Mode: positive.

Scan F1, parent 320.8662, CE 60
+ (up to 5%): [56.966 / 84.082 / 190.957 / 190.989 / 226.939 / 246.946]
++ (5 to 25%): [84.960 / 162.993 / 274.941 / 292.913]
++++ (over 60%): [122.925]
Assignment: Reads as inorganic or metal-containing ion. Estimated probability 0.65. RT 1.1 min.

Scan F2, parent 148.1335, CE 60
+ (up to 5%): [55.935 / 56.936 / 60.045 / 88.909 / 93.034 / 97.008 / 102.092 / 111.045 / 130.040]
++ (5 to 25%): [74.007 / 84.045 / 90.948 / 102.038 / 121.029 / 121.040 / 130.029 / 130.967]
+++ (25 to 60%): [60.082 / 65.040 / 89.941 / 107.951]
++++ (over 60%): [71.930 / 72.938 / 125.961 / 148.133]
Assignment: Composition C7H18NO2+; not identified further. A better scan would help confirm this. Some main peaks are unassigned, so the spectrum may be mixed. RT 2.1 min.

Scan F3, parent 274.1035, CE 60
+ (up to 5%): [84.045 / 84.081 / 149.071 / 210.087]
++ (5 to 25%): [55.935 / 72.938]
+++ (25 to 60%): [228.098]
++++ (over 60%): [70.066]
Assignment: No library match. No formula scored well. Precursor loses CH2O2 to 228.098. By mass alone: 70.066 C4H8N+. RT 2.3 min.

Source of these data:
Instrument: Thermo Q Exactive Orbitrap
Run details: run type: pooled QC; duration: 2 weeks; material: Feces; chromatography: Reversed phase; ACQUITY UPLC HSS T3 (100 x 2.1mm, 1.8um)
Project: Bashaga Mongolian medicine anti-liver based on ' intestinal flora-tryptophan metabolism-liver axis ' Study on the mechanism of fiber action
